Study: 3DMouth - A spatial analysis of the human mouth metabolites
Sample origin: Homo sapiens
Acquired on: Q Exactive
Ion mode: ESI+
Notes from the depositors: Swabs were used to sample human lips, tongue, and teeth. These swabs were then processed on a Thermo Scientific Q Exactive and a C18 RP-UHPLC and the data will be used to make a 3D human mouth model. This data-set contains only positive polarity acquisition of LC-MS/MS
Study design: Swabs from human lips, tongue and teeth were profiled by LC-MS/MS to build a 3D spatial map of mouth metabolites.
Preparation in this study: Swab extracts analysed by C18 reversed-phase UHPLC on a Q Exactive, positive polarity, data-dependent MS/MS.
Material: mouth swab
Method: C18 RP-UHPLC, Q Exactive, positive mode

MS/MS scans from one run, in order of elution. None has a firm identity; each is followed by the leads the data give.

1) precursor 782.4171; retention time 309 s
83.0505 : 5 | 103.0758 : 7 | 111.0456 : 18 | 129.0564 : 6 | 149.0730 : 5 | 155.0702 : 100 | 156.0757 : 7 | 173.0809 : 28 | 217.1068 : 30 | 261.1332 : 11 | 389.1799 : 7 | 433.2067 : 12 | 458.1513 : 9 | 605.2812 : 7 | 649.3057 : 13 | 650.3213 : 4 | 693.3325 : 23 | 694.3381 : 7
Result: Fragments with one fitting formula: 111.0456 C6H7O2+, 83.0505 C5H7O+.

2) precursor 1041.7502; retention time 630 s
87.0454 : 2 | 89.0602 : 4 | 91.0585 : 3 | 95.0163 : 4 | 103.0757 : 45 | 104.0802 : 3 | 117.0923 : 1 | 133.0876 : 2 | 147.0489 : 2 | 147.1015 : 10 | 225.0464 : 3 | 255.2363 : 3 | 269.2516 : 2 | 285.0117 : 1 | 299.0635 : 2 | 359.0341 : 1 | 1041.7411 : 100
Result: Fragments with one fitting formula: 89.0602 C4H9O2+, 87.0454 C4H7O2+.

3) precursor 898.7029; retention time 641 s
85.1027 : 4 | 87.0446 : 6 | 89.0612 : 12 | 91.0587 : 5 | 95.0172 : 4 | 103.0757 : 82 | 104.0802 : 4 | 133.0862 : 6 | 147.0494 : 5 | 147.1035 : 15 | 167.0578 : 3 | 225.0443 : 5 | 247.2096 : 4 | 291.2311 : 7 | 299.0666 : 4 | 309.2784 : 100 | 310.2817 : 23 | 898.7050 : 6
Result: Fragments with one fitting formula: 89.0612 C4H9O2+, 87.0446 C4H7O2+.
